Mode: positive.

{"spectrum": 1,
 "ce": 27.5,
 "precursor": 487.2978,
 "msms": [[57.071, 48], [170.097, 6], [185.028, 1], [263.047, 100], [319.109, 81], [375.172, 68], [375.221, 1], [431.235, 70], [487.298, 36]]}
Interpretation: Mass differences fit C4H8 to 431.235. Tentatively CC(C)(C)c1cc2c(c(C(C)(C)C)c1)OP(=O)(O)Oc1c(cc(C(C)(C)C)cc1C(C)(C)C)C2 (C29H43O4P, [M+H]+).
Chance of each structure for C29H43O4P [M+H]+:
CC(C)(C)c1cc2c(c(C(C)(C)C)c1)OP(=O)(O)Oc1c(cc(C(C)(C)C)cc1C(C)(C)C)C2, p=0.53
CC(C)(C)c1ccc2c(C(C)(C)C)c1Cc1c(C(C)(C)C)ccc(c1C(C)(C)C)OP(=O)(O)O2, p=0.04
COP1(=O)Oc2c(cc(C(C)(C)C)cc2C(C)(C)C)-c2cc(C(C)(C)C)cc(C(C)(C)C)c2O1, p=0.04
CC(C)(C)c1cc2c(c(C(C)(C)C)c1)Cc1c(cc(C(C)(C)C)cc1C(C)(C)C)OP(=O)(O)O2, p=0.04
something else, p=0.35

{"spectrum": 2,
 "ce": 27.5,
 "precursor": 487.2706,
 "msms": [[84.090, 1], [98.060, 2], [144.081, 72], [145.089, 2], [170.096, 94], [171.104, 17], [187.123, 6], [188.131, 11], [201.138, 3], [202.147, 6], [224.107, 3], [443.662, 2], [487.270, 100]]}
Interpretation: Tentative composition C29H35N4O3+.

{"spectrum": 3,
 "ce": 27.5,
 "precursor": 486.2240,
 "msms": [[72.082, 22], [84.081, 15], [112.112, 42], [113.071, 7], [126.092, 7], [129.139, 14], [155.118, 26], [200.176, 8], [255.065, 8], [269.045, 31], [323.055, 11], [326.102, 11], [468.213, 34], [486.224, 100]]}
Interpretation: Tentative composition C25H32N3O7+.

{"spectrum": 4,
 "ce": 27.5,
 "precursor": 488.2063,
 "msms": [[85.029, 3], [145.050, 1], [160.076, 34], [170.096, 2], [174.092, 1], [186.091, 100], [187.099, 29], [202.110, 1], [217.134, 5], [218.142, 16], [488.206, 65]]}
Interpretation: Formula candidates: C21H34N3O8S+, score 0.33. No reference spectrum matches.

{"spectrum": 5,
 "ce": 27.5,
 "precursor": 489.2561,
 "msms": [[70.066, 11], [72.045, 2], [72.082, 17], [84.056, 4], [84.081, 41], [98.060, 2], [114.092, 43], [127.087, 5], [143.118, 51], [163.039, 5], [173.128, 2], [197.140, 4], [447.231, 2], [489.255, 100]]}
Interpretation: Low-mass fragments fit 143.118 C7H15N2O+, 127.087 C6H11N2O+, 114.092 C6H12NO+, 84.081 C5H10N+, 84.056 C3H6N3+. Commonly read as 84.081 (lysine or pipecolate immonium), though other structures fit. Formula candidates: C21H37N4O9+, score 0.13. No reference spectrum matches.

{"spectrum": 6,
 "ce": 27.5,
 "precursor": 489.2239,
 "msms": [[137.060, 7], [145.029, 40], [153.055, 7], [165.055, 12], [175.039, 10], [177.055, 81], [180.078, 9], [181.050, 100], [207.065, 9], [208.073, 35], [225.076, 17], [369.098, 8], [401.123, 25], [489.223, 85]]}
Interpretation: Ion C25H33N2O8+, likely [M+H]+ of C25H32N2O8; structure open.
Chance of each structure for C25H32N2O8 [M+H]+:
COc1cc(C=CC(=O)NCCCCN)ccc1OC(CO)C(=O)c1cc(OC)c(O)c(OC)c1 (in silico), p=0.18
something else, p=0.82

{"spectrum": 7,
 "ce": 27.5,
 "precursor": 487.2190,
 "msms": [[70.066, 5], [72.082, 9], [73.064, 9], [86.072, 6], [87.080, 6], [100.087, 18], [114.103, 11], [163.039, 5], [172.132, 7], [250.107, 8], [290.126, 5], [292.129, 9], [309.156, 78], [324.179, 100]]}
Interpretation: Low-mass fragments fit 114.103 C5H12N3+, 100.087 C4H10N3+. Formula candidates: C24H31N4O7+, score 0.12. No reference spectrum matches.

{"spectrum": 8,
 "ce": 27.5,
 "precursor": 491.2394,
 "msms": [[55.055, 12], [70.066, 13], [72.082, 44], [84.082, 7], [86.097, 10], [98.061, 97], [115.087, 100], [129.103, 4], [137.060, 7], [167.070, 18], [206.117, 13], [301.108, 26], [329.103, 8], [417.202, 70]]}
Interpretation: Low-mass fragments fit 115.087 C5H11N2O+, 98.061 C5H8NO+, 86.097 C5H12N+. Formula candidates: C25H35N2O8+, score 0.39. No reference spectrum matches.

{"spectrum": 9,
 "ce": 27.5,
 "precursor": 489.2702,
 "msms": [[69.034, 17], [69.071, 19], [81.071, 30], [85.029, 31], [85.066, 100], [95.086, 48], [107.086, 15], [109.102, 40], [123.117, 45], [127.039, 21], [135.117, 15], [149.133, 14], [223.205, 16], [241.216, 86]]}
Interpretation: Ion C24H41O10+, likely [M+H]+ of C24H40O10; structure open.

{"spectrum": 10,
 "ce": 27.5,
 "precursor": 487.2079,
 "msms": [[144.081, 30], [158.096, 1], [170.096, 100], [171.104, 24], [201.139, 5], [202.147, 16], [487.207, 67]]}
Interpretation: Low-mass fragments fit 170.096 C12H12N+, 144.081 C10H10N+. Formula candidates: C25H31N2O8+, score 0.84. Top candidate: [M+H]+ of C25H30N2O8. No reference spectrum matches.

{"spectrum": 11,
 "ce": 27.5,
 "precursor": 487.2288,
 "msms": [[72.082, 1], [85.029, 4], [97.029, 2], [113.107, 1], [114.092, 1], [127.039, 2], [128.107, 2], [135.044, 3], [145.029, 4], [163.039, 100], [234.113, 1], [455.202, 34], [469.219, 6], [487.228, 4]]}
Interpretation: Mass differences fit CH4O to 455.202. Formula candidates: C22H35N2O10+, score 0.86. Top candidate: [M+H]+ of C22H34N2O10. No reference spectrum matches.

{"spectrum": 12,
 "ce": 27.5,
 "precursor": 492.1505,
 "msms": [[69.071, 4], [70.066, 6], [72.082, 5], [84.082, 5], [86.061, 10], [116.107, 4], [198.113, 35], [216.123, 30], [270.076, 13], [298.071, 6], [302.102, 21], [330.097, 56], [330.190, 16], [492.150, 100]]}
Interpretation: Mass differences fit C6H10O5 to 330.097. Tentative composition C23H26NO11+.

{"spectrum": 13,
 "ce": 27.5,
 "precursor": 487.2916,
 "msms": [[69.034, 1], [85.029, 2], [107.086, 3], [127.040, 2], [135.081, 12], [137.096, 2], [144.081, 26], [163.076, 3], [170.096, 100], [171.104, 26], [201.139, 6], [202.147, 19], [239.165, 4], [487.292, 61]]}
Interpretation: Low-mass fragments fit 170.096 C12H12N+, 144.081 C10H10N+, 135.081 C9H11O+. Formula candidates: C26H39N4O5+, score 0.24. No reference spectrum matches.

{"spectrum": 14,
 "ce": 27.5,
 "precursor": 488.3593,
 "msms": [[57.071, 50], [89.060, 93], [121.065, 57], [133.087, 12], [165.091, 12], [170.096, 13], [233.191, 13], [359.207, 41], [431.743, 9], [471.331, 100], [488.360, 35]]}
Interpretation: [M+NH4]+ of C26H46O7, probably CC(C)(C)CC(C)(C)c1ccc(OCCOCCOCCOCCOCCOCCO)cc1.
Chance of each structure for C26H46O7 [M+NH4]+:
CC(C)(C)CC(C)(C)c1ccc(OCCOCCOCCOCCOCCOCCO)cc1, p=0.75
something else, p=0.25

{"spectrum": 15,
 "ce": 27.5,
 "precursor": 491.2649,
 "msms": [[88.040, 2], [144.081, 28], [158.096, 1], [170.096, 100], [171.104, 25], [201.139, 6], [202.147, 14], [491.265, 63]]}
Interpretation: Tentative composition C28H35N4O4+.
Chance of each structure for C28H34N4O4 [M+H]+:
Cc1ccc2nc(C)cc(COc3ccc(C4(N)CCN(CC(=O)N(O)CC(C)C)C4=O)cc3)c2c1, p=0.26
CCc1cc(COc2ccc(C3(N)CCN(C(CC(C)C)C(=O)NO)C3=O)cc2)c2ccccc2n1, p=0.08
Cc1ccc2nc(C)cc(COc3ccc(C4(N)CCN(C(CC(C)C)C(=O)NO)C4=O)cc3)c2c1, p=0.04
something else, p=0.62

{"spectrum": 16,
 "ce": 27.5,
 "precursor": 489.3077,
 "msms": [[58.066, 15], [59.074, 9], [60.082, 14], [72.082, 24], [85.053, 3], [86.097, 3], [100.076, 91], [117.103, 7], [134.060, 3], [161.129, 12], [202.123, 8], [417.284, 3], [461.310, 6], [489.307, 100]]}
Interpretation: Low-mass fragments fit 161.129 C7H17N2O2+, 117.103 C5H13N2O+, 100.076 C5H10NO+. No formula scored well. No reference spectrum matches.

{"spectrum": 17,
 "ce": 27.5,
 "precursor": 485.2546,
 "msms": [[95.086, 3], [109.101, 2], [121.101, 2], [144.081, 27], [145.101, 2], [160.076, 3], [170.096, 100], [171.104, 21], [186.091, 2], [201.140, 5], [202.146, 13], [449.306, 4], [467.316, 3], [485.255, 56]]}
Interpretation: Tentative composition C29H33N4O3+.

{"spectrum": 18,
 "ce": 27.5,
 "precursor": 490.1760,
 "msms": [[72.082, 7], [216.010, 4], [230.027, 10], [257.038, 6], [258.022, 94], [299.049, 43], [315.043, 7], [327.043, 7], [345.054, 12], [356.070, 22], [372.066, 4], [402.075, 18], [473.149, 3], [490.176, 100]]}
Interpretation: No formula scored well. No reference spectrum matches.

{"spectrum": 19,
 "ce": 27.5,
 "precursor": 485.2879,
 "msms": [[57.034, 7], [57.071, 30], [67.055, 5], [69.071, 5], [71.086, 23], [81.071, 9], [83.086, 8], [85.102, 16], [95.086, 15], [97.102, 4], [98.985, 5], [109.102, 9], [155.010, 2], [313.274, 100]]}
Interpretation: A weak lead: LPG 16:0, C22H45O9P, [M+H]+.

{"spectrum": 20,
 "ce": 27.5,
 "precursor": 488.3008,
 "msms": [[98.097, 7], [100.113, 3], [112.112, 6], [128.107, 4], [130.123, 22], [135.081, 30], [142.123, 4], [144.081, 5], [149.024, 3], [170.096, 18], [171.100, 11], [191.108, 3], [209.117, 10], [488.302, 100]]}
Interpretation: Tentative composition C28H42NO6+.

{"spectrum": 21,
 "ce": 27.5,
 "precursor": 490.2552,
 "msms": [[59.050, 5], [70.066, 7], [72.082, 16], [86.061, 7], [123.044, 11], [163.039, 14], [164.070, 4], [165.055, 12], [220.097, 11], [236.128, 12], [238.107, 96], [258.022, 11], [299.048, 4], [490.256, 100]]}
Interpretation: Tentative composition C25H36N3O7+.

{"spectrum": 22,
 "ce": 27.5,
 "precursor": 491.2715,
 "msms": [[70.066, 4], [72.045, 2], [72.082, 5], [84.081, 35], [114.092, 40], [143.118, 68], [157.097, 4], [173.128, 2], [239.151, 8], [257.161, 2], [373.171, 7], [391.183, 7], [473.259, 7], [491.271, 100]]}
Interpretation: Low-mass fragments fit 157.097 C7H13N2O2+, 143.118 C7H15N2O+, 114.092 C6H12NO+, 84.081 C5H10N+. Commonly read as 84.081 (lysine or pipecolate immonium), though other structures fit. Formula candidates: C21H39N4O9+, score 0.25. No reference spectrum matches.

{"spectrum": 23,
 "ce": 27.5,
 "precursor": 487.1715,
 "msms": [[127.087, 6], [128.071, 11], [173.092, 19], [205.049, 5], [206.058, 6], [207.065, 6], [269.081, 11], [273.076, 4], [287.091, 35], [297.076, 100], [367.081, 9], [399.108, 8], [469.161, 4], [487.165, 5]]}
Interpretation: Tentative composition C24H27N2O9+.

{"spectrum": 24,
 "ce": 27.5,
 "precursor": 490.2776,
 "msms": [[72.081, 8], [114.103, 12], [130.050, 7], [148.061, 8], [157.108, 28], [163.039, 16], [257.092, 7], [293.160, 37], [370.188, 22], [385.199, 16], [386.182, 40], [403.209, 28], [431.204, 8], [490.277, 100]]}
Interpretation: Mass differences fit C3H9N to 431.204. Low-mass fragments fit 157.108 C6H13N4O+, 148.061 C5H10NO4+, 130.050 C5H8NO3+, 114.103 C5H12N3+, 72.081 C4H10N+. No formula scored well. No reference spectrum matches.

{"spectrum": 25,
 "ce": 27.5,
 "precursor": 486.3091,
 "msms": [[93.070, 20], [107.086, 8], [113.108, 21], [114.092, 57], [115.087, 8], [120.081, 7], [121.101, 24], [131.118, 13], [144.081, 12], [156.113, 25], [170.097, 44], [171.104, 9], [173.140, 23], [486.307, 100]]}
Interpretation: Low-mass fragments fit 173.140 C7H17N4O+, 170.097 C12H12N+, 156.113 C7H14N3O+, 121.101 C9H13+, 114.092 C6H12NO+. No formula scored well. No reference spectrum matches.

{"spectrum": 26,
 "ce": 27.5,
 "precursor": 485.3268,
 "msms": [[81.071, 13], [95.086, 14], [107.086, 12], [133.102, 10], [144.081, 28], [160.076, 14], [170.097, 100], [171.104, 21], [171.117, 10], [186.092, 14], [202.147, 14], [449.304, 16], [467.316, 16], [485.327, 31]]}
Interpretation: Mass differences fit H2O to 467.316. Tentative composition C30H45O5+. Much of the strong signal is not assigned to this ion.

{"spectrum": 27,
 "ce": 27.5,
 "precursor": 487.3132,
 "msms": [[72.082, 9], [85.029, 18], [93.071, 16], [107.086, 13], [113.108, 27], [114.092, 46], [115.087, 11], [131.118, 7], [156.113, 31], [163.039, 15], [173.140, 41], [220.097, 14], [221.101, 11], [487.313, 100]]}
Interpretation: Low-mass fragments fit 173.140 C7H17N4O+, 156.113 C7H14N3O+, 114.092 C6H12NO+, 113.108 C6H13N2+, 85.029 C4H5O2+. Formula candidates: C23H43N4O7+, score 0.08. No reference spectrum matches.

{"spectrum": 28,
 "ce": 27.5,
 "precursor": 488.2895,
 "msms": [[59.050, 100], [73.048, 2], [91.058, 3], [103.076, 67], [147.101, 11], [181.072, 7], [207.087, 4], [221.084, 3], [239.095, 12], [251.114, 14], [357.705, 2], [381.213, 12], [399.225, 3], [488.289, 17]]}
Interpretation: Low-mass fragments fit 147.101 C7H15O3+, 103.076 C5H11O2+. No formula scored well. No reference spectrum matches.

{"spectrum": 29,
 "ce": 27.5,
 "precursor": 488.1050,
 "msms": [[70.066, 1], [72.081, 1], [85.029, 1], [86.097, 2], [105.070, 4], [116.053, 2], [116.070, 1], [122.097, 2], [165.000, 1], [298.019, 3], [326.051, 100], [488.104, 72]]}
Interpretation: Mass differences fit C6H10O5 to 326.051. Formula candidates: C20H26NO9S2+, score 0.84. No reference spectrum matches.

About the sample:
Species named by the depositors: Selaginella moellendorffii
Instrument: Q Exactive
Data set: Reference metabolome of Selaginella moellendorffii, several tissues, redundant spectra removed
